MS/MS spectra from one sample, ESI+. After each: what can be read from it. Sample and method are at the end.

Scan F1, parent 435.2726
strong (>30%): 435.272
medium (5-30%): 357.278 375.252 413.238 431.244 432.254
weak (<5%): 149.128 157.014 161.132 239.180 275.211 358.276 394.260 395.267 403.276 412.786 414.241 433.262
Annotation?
Best ion formula, uncertain: C23H40NaO6+. This scan alone may not settle the call. Elutes at 4.2 min.

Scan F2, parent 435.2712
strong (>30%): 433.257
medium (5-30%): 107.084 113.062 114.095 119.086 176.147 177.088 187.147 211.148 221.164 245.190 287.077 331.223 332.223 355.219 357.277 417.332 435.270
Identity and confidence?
Best ion formula, uncertain: C23H40NaO6+. This scan alone may not settle the call. Elutes at 4.1 min.

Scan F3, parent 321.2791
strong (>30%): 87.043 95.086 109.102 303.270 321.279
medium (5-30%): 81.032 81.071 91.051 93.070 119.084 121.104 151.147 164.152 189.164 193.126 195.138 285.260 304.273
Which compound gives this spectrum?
The ion is C21H37O2+. This scan alone may not settle the call. Elutes at 4.1 min.

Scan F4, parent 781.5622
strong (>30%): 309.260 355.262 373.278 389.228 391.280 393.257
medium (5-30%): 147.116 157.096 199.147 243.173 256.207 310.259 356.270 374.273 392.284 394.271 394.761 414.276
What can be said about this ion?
Best ion formula, uncertain: C48H77O8+. Elutes at 3.9 min.

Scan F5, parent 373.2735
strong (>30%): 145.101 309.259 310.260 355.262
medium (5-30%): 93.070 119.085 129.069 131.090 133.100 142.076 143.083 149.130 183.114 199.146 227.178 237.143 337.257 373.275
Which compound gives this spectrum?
The ion is C24H37O3+. Elutes at 3.9 min.

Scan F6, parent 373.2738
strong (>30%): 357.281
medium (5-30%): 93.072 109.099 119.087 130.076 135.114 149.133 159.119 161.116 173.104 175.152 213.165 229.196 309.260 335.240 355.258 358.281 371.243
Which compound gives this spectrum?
The ion is C24H37O3+. This scan alone may not settle the call. Elutes at 3.9 min.

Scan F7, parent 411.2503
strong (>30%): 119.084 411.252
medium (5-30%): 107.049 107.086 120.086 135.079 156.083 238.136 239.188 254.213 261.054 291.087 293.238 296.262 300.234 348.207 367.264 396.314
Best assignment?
Best ion formula, uncertain: C24H36NaO4+. Elutes at 4.0 min.
Peak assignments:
- 107.049 C7H7O+
- 107.086 C8H11+
- 119.084 C9H11+
- 135.079 C9H11O+
- 411.252 C24H36NaO4+ precursor

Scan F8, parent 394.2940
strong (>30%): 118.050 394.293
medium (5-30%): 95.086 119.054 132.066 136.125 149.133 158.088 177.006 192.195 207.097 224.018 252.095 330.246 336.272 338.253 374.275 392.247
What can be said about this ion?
Best ion formula, uncertain: C23H40NO4+. Elutes at 4.1 min.

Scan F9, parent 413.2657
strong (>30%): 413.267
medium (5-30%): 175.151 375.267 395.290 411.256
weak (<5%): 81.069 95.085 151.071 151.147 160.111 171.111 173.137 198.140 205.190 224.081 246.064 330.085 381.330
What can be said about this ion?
Best ion formula, uncertain: C24H38NaO4+. This scan alone may not settle the call. Elutes at 3.9 min.

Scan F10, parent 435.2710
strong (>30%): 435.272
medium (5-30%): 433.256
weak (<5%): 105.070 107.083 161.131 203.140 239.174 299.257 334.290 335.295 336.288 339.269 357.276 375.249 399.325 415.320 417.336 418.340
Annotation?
Best ion formula, uncertain: C23H40NaO6+. Elutes at 4.2 min.

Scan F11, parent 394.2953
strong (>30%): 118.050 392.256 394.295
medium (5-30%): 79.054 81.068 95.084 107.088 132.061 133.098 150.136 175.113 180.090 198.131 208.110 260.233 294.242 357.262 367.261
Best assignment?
Best ion formula, uncertain: C23H40NO4+. Elutes at 4.1 min.

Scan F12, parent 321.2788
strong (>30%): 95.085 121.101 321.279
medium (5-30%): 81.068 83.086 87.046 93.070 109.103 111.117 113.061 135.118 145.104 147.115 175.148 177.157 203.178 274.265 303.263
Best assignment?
The ion is C21H37O2+. Elutes at 4.1 min.

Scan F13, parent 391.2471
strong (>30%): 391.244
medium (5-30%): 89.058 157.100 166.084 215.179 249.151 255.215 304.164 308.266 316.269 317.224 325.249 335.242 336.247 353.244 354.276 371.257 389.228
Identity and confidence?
Best ion formula, uncertain: C23H35O5+. Elutes at 3.8 min.

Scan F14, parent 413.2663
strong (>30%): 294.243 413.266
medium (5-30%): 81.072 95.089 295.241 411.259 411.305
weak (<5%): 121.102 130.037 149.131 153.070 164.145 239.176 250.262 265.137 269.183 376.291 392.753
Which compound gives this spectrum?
Best ion formula, uncertain: C24H38NaO4+. This scan alone may not settle the call. Elutes at 3.7 min.

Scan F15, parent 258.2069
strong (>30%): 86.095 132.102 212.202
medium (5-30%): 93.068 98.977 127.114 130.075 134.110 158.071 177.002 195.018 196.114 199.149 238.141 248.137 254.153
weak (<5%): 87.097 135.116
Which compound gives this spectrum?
Best ion formula, uncertain: C14H28NO3+. This scan alone may not settle the call. Elutes at 3.8 min.
Peak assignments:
- 86.095 C5H12N+
- 93.068 C7H9+
- 132.102 C6H14NO2+
- 135.116 C10H15+

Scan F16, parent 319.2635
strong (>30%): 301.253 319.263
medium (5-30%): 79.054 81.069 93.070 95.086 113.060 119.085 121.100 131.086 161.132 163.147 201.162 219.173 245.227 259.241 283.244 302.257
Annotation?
[M+H]+ of C21H34O2; a weak lead is 3alpha-hydroxy-5alpha-pregnan-20-one, CC(=O)C1CCC2C3CCC4CC(O)CCC4(C)C3CCC12C or something close to it. Elutes at 4.2 min.
Peak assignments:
- 79.054 C6H7+
- 81.069 C6H9+
- 93.070 C7H9+
- 95.086 C7H11+
- 113.060 C6H9O2+
- 119.085 C9H11+
- 121.100 C9H13+
- 131.086 C10H11+
- 161.132 C12H17+
- 163.147 C12H19+
- 201.162 C15H21+
- 219.173 C15H23O+
- 245.227 C18H29+
- 259.241 C19H31+
- 301.253 C21H33O+
- 319.263 C21H35O2+ precursor
Ranked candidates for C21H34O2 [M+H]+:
- 3alpha-hydroxy-5alpha-pregnan-20-one, CC(=O)C1CCC2C3CCC4CC(O)CCC4(C)C3CCC12C (0.41)
- none of these (0.59)

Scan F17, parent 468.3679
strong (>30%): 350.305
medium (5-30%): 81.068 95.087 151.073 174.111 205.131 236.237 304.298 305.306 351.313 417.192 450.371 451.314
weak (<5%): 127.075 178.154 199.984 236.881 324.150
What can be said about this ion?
Best ion formula, uncertain: C27H50NO5+. Elutes at 4.2 min.
Peak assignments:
- 127.075 C7H11O2+
- 236.237 C16H30N+
- 304.298 C21H38N+
- 350.305 C22H40NO2+

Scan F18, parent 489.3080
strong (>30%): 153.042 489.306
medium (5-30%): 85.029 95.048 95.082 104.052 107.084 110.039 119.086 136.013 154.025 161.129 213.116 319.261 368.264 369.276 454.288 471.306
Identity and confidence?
Best ion formula, uncertain: C26H41N4O5+. This scan alone may not settle the call. Elutes at 4.0 min.
Peak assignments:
- 85.029 C4H5O2+
- 95.048 C6H7O+
- 119.086 C9H11+
- 153.042 C7H7NO3+•
- 154.025 C5H4N3O3+
- 319.261 C21H35O2+
- 368.264 C20H36N2O4+•
- 489.306 C26H41N4O5+ precursor

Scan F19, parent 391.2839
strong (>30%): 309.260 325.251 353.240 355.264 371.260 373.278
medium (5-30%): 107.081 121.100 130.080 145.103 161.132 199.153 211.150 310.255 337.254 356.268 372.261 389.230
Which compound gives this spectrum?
The ion is C24H39O4+. This scan alone may not settle the call. Elutes at 3.9 min.

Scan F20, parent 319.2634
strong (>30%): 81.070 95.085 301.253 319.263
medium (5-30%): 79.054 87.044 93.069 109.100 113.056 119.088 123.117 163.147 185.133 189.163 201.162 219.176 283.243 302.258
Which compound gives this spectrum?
Likely formula C21H34O2 ([M+H]+, ion C21H35O2+). Elutes at 4.3 min.
Peak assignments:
- 79.054 C6H7+
- 81.070 C6H9+
- 87.044 C4H7O2+
- 93.069 C7H9+
- 95.085 C7H11+
- 123.117 C9H15+
- 163.147 C12H19+
- 189.163 C14H21+
- 201.162 C15H21+
- 283.243 C21H31+
- 301.253 C21H33O+
- 319.263 C21H35O2+ precursor
Ranked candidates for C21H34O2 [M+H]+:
- 3alpha-hydroxy-5alpha-pregnan-20-one, CC(=O)C1CCC2C3CCC4CC(O)CCC4(C)C3CCC12C (0.30)
- CC12CCCC1C1CCC3CC4(CCC3(C)C1CC2)OCCO4 (0.14)
- CC12CCC3C(CCC4CCCCC43C)C1CC(CC(=O)O)C2 (0.09)
- CC12CCCCC1CCC1C2CCC2(C)C1CCC21OCCO1 (0.08)
- CC12CCCCC1CCC1C2CCC2(C)C1CCC2(O)C=CO (0.04)
- none of these (0.35)

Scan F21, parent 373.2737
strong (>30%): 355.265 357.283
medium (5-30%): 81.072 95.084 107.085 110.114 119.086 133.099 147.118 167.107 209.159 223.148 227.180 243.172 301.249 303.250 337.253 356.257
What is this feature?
The ion is C24H37O3+. Elutes at 4.2 min.

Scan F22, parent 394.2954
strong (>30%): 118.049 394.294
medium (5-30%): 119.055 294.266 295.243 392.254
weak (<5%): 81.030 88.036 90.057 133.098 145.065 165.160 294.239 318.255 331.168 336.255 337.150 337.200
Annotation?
Best ion formula, uncertain: C23H40NO4+. This scan alone may not settle the call. Elutes at 4.1 min.
Peak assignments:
- 118.049 C4H8NO3+
- 145.065 C10H9O+
- 295.243 C22H31+
- 394.294 C23H40NO4+ precursor

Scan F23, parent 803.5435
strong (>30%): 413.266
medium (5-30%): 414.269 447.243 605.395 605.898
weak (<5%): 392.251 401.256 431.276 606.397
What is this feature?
Best ion formula, uncertain: C48H76NaO8+. This scan alone may not settle the call. Elutes at 3.9 min.

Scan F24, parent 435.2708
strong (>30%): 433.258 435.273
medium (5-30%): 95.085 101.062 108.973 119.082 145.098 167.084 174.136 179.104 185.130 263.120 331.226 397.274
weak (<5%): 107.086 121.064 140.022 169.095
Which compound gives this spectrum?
Best ion formula, uncertain: C23H40NaO6+. Elutes at 4.0 min.

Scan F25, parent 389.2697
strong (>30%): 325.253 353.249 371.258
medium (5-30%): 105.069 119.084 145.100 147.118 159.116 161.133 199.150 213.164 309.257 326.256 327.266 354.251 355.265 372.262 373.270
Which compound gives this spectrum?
[M+H]+ of C24H36O4; a weak lead is 3,12-Diketocholanic acid, CC(CCC(=O)O)C1CCC2C3CCC4CC(=O)CCC4(C)C3CC(=O)C12C or something close to it. Likely class: Steroids and steroid derivatives. Elutes at 3.9 min.
Peak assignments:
- 105.069 C8H9+
- 145.100 C11H13+
- 159.116 C12H15+
- 161.133 C12H17+
- 213.164 C16H21+
- 309.257 C23H33+
- 325.253 C23H33O+
- 327.266 C23H35O+
- 371.258 C24H35O3+
Ranked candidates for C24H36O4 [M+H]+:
- 3,12-Diketocholanic acid, CC(CCC(=O)O)C1CCC2C3CCC4CC(=O)CCC4(C)C3CC(=O)C12C (0.32)
- 7,12-Dioxo-5beta-cholan-24-oic acid, CC(CCC(=O)O)C1CCC2C3C(=O)CC4CCCCC4(C)C3CC(=O)C12C (0.05)
- none of these (0.63)

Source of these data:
Source: Homo sapiens
Instrument: maXis
Material: feces
Clinical group: healthy
Extract: methanol-water (1:1)
Method: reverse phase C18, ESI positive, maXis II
Dataset: twin study
